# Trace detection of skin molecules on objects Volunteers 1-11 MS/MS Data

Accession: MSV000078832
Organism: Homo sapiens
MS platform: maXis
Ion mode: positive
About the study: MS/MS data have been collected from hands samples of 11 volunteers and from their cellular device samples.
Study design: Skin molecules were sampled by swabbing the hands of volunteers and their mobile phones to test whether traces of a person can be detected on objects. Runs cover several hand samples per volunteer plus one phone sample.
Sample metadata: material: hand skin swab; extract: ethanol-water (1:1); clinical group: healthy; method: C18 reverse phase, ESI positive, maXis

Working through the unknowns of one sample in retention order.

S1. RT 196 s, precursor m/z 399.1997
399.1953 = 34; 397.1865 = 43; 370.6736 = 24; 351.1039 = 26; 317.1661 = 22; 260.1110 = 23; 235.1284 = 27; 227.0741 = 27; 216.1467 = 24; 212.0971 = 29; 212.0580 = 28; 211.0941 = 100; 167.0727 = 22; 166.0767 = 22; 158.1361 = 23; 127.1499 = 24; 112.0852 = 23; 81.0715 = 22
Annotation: Best ion formula, uncertain: C18H32NaO8+. Another ion of the same compound would help confirm this.

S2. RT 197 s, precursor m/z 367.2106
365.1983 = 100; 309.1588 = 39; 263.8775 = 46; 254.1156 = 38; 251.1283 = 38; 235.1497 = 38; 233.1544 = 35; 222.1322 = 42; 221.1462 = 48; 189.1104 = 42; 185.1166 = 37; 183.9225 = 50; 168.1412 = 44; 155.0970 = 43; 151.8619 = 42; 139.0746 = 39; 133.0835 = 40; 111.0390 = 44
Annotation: No confident match or formula.

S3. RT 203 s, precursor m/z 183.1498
183.1492 = 82 <C10H19N2O+ precursor>; 167.1062 = 8; 159.9638 = 9; 158.0112 = 10; 157.1373 = 21; 156.1385 = 100 <C9H18NO+ (HCN lost)>; 155.0724 = 13; 151.9527 = 11; 149.8565 = 9; 148.0166 = 9; 141.9608 = 10; 138.9598 = 10; 131.0823 = 10; 123.0460 = 12; 118.1342 = 7; 111.0789 = 8; 104.0663 = 7; 85.0647 = 10 <C5H9O+ (C5H10N2 lost)>
Annotation: C10H19N2O+; most likely C10H18N2O as [M+H]+. No structure assigned. A better scan would help confirm this. (p = 0.91)

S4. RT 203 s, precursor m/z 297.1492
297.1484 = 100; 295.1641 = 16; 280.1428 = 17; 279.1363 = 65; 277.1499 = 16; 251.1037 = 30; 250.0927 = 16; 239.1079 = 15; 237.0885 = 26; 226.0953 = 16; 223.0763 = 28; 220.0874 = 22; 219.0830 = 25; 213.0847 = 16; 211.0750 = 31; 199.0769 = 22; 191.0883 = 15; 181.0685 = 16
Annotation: Best ion formula, uncertain: C19H21O3+. The call may need more than this one scan. Much of the strong signal is not assigned to this ion.

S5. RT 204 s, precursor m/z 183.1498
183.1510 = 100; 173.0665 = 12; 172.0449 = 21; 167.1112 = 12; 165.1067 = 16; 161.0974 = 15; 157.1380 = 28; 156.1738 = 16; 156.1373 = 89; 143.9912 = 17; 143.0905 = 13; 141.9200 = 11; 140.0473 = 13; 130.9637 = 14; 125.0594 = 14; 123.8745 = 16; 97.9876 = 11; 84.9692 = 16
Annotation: Losses from the precursor: HCN to 156.1373.

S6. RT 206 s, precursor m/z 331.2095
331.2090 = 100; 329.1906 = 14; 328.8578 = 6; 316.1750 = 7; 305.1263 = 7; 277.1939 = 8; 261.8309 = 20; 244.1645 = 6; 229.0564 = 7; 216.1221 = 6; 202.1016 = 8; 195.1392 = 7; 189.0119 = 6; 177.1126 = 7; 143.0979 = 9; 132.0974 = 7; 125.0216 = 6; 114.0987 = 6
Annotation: No confident match or formula.

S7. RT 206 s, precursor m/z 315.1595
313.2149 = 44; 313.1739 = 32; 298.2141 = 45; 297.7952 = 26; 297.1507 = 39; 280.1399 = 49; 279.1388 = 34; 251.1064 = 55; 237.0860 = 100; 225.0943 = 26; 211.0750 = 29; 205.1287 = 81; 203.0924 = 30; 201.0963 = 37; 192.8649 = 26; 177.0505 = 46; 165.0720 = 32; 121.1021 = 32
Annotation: Best ion formula, uncertain: C19H23O4+. A better scan would help confirm this. Much of the strong signal is not assigned to this ion.

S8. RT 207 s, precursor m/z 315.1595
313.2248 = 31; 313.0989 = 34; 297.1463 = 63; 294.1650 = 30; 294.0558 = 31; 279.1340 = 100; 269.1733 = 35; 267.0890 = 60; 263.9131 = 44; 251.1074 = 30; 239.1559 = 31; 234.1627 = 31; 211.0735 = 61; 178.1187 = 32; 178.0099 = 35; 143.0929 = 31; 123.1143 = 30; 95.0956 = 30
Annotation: Best ion formula, uncertain: C19H23O4+. A better scan would help confirm this. Much of the strong signal is not assigned to this ion.

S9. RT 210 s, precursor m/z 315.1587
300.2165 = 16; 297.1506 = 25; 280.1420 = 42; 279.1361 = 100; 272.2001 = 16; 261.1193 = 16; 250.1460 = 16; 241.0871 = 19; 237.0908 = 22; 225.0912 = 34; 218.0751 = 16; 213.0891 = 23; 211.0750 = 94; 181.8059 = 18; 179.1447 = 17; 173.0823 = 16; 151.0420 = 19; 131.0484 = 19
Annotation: Losses from the precursor: 2 H2O to 279.1361.

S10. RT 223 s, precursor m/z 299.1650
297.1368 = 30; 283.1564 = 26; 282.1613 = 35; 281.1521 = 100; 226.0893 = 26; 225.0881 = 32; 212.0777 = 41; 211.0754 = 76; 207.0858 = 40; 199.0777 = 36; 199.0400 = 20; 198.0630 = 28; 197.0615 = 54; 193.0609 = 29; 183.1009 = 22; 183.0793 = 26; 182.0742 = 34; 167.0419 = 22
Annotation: Losses from the precursor: H2O to 281.1521.

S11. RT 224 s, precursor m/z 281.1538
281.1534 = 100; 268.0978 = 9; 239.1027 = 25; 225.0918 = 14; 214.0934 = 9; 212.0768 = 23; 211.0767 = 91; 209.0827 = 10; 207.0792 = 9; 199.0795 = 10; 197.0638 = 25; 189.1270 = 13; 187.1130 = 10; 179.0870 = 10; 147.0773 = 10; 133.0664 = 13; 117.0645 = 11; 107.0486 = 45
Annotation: Formula candidates: C14H21N2O4+, score 0.13.

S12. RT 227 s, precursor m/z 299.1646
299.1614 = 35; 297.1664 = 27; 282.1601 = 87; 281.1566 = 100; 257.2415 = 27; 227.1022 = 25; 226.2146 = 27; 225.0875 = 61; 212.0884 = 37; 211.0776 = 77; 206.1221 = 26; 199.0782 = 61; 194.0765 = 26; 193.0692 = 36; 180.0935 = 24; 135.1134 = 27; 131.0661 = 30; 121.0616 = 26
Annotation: Best ion formula, uncertain: C12H28O6P+. The call may need more than this one scan. Much of the strong signal is not assigned to this ion.

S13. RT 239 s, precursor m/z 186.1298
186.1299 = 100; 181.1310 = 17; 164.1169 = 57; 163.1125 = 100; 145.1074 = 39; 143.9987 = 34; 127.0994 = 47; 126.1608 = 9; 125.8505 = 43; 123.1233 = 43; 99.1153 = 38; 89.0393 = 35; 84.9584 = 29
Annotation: By mass alone: 89.0393 C7H5+.

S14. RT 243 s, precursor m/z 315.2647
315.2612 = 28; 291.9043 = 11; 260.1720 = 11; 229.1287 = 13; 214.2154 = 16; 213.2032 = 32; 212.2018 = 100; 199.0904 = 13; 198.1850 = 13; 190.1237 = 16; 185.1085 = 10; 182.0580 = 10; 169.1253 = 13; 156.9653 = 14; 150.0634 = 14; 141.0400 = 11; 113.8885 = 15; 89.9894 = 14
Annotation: Best ion formula, uncertain: C17H35N2O3+. A better scan would help confirm this. Much of the strong signal is not assigned to this ion.

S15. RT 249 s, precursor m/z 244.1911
228.2101 = 12; 227.1824 = 13; 226.1807 = 100 <C13H24NO2+ (H2O lost)>; 226.1460 = 7; 209.1748 = 8; 208.1722 = 10; 190.1649 = 6; 181.1521 = 7; 180.1718 = 16; 180.1257 = 8; 175.9751 = 6; 173.1293 = 6; 163.1454 = 7; 124.1115 = 6 <C8H14N+>; 114.0881 = 7; 111.1187 = 6; 99.0775 = 7; 97.1007 = 7 <C7H13+>
Annotation: C13H26NO3+; most likely C13H25NO3 as [M+H]+. No structure assigned. (p = 0.72).
Structure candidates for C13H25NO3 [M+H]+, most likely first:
  N-Undecanoylglycine, CCCCCCCCCCC(=O)NCC(=O)O: 0.34
  other: 0.66

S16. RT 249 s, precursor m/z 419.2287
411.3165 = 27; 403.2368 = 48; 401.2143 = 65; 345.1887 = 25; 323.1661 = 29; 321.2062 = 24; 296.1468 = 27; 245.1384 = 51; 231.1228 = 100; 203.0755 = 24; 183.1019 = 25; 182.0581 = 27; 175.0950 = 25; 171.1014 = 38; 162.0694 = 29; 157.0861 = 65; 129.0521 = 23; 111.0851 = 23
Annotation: Losses from the precursor: H2O to 401.2143.

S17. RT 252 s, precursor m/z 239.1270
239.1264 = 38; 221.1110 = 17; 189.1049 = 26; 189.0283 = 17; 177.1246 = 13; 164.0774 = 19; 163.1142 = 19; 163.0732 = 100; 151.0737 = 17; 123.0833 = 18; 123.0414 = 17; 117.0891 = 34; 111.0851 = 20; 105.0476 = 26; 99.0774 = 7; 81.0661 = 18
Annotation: Best ion formula, uncertain: C11H20NaO4+. Another ion of the same compound would help confirm this.

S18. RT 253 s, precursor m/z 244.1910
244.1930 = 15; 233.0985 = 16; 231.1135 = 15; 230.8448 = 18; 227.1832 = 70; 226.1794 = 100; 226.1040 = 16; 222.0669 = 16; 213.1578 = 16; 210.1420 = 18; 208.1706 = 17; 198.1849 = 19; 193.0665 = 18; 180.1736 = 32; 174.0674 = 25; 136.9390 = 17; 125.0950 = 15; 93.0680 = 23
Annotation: Ion formula C13H26NO3+; adduct and structure open. A better scan would help confirm this. Much of the strong signal is not assigned to this ion.

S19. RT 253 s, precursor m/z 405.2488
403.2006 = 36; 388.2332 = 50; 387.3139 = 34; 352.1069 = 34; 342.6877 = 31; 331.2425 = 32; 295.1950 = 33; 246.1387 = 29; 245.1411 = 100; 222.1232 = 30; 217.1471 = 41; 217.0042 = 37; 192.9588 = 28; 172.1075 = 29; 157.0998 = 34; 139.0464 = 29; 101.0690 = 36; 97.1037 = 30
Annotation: Best ion formula, uncertain: C21H35F2O5+. A better scan would help confirm this. Much of the strong signal is not assigned to this ion.

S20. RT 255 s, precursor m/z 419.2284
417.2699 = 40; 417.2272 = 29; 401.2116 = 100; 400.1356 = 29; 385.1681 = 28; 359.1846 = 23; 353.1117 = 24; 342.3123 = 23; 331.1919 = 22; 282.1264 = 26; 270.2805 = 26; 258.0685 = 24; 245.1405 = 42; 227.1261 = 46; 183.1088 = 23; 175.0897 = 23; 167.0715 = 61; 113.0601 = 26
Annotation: By mass alone: 113.0601 C6H9O2+.

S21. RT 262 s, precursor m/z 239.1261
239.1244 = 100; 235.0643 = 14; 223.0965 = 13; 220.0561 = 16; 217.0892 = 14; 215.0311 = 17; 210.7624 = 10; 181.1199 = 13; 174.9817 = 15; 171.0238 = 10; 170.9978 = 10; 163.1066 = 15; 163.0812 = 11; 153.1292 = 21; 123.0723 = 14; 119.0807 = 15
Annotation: Best ion formula, uncertain: C11H20NaO4+. Another ion of the same compound would help confirm this. Much of the strong signal is not assigned to this ion.

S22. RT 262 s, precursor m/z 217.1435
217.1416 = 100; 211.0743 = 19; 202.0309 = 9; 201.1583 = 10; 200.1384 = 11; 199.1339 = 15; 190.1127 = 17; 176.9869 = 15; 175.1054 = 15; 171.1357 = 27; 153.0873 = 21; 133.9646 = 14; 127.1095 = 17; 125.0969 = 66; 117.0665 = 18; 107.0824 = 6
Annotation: Best ion formula, uncertain: C11H21O4+. A better scan would help confirm this.

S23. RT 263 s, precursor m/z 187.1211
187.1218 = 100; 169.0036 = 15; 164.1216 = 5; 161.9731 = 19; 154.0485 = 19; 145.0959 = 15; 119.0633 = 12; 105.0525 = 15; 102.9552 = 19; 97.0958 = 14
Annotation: Best ion formula, uncertain: C10H16N2Na+. Another ion of the same compound would help confirm this. Much of the strong signal is not assigned to this ion.

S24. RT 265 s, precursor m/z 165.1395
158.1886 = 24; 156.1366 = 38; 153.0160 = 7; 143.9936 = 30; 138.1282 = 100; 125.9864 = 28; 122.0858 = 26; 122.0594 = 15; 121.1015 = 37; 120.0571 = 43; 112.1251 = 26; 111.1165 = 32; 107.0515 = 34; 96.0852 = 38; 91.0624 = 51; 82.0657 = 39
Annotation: Best ion formula, uncertain: C10H17N2+. A better scan would help confirm this. Much of the strong signal is not assigned to this ion.

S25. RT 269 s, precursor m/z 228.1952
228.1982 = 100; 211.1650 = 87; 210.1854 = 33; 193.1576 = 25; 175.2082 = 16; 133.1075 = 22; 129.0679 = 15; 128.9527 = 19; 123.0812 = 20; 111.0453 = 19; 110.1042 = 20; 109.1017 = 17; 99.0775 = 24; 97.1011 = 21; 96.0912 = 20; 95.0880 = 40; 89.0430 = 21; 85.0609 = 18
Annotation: By mass alone: 109.1017 C8H13+, 97.1011 C7H13+.
